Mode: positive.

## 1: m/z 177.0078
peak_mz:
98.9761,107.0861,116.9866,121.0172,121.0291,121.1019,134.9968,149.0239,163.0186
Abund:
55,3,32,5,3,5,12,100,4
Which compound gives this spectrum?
Probably not a sample metabolite as such: calcium adduct ion, CaC4H9O5+. Retention 819 s.

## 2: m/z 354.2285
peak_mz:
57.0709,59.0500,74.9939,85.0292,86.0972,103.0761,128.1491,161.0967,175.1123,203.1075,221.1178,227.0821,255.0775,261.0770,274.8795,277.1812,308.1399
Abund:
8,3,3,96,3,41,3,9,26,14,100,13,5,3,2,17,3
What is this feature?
Best ion formula, uncertain: C19H32NO5+. Retention 828 s.
Peak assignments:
57.0709: C4H9+
85.0292: C4H5O2+
103.0761: C5H11O2+
161.0967: C11H13O+
175.1123: C12H15O+
221.1178: C13H17O3+
277.1812: C17H25O3+ (loss of C2H7NO2)

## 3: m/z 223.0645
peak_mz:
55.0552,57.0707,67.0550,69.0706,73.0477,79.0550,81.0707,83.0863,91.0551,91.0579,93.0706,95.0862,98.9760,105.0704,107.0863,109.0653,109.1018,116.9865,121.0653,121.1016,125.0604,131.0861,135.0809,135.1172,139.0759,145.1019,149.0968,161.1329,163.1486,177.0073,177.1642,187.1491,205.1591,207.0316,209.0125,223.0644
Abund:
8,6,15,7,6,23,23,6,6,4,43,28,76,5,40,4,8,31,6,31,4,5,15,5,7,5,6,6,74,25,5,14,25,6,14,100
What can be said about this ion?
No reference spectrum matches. Formula: undetermined. Fragments with one fitting formula: 135.0809 C9H11O+, 131.0861 C10H11+, 121.0653 C8H9O+, 107.0863 C8H11+, 105.0704 C8H9+, 95.0862 C7H11+, 93.0706 C7H9+, 69.0706 C5H9+. Retention 820 s.

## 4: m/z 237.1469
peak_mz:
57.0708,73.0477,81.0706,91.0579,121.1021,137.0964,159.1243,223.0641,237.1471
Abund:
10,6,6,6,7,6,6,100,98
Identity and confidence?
Reads as siloxane background ion. Retention 836 s.

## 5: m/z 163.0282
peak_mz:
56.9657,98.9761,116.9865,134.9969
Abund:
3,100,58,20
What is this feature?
Reads as inorganic or metal-containing ion. Retention 831 s.

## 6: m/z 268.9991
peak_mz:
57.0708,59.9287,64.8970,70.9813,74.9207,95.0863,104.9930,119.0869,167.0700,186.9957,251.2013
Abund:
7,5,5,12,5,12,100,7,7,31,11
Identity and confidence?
Probably not a sample metabolite as such: salt cluster ion, C6H9O6Na4+. Retention 827 s.

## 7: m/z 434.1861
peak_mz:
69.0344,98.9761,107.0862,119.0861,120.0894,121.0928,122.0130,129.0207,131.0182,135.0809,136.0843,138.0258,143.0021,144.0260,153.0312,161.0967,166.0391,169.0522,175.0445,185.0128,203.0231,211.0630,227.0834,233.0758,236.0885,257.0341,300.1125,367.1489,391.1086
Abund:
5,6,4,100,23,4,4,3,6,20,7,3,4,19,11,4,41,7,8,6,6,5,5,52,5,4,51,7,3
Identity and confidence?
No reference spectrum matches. Formula: undetermined. Fragments with one fitting formula: 135.0809 C9H11O+, 119.0861 C9H11+. Retention 826 s.

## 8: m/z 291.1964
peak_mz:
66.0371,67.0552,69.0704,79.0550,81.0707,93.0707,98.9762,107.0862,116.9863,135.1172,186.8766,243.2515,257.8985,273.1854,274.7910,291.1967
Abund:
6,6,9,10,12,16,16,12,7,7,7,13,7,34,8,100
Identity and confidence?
Ion C18H27O3+, likely [M+H]+ of C18H26O3; structure open. Retention 823 s.
Peak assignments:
67.0552: C5H7+
69.0704: C5H9+
79.0550: C6H7+
81.0707: C6H9+
93.0707: C7H9+
107.0862: C8H11+
135.1172: C10H15+
273.1854: C18H25O2+ (loss of H2O)
291.1967: C18H27O3+ precursor
Ranked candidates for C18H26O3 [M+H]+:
oxabolone, CC12CCC3C4CCC(=O)C(O)=C4CCC3C1CCC2O 13%
CC1CC(C(=O)OCC2=CCC3CC2C3(C)C)CCC1=O 4%
other 83%

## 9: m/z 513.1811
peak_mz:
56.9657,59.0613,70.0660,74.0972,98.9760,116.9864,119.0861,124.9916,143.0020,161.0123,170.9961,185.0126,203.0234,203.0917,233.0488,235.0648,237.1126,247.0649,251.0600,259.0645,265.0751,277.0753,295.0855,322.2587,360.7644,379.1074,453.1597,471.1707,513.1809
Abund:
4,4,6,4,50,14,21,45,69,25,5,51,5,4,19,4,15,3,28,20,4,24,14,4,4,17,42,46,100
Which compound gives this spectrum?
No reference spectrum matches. Formula: undetermined. Mass differences fit C2H2O to 471.1707, C2H4O2 to 453.1597. Fragments with one fitting formula: 119.0861 C9H11+, 74.0972 C4H12N+. Retention 827 s.

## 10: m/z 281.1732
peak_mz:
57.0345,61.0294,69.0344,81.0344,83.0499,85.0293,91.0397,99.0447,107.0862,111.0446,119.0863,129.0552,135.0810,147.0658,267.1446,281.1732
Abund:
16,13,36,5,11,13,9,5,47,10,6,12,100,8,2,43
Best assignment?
Best ion formula, uncertain: C14H26NaO4+. Another ion of the same compound would help confirm this. Retention 822 s.
Peak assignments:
57.0345: C3H5O+
61.0294: C2H5O2+
69.0344: C4H5O+
81.0344: C5H5O+
83.0499: C5H7O+
85.0293: C4H5O2+
91.0397: C3H7O3+
99.0447: C5H7O2+
107.0862: C8H11+
111.0446: C6H7O2+
119.0863: C9H11+
129.0552: C6H9O3+
135.0810: C9H11O+
147.0658: C6H11O4+
281.1732: C14H26NaO4+ precursor

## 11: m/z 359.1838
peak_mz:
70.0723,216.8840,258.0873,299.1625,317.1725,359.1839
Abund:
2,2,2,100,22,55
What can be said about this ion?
Ion C19H28NaO5+, likely [M+Na]+ of C19H28O5; structure open. A better scan would help confirm this. Retention 829 s.
Peak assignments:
299.1625: C17H24NaO3+ (loss of C2H4O2)
359.1839: C19H28NaO5+ precursor

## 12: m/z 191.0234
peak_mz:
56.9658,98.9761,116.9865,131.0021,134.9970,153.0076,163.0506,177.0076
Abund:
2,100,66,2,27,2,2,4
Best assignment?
Probably not a sample metabolite as such: calcium adduct ion, CaC5H11O5+. Retention 819 s.

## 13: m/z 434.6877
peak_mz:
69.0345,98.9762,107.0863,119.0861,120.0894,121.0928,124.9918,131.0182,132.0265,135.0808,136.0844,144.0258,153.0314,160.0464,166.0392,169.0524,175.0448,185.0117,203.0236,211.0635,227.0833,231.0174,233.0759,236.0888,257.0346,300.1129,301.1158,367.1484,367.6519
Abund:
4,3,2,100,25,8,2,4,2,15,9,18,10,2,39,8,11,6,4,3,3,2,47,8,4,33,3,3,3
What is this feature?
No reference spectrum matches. Formula: undetermined. Fragments with one fitting formula: 135.0808 C9H11O+, 119.0861 C9H11+. Retention 828 s.

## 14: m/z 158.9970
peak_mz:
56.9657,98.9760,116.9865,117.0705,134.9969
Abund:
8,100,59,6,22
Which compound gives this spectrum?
Reads as inorganic or metal-containing ion. Retention 834 s.

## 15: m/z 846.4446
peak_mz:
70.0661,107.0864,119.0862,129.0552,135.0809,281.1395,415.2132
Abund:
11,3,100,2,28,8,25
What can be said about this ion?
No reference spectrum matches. Formula: undetermined. Fragments with one fitting formula: 135.0809 C9H11O+, 119.0862 C9H11+. Retention 823 s.

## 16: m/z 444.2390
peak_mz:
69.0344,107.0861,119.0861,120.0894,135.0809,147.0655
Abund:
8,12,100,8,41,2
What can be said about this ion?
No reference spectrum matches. Formula candidates: C25H34NO6+ (59% of fragment height). Assuming C25H34NO6+: main product ions: 135.0809 C9H11O+, 119.0861 C9H11+, 107.0861 C8H11+, 69.0344 C4H5O+. Retention 826 s.

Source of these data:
Organism or sample type: Rahnella aquatilis
Instrument: Q Exactive
Preparation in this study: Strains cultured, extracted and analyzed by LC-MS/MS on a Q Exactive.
Strain: DSM 4594
Project: Tiny Earth JGI strains Batch 1
MassIVE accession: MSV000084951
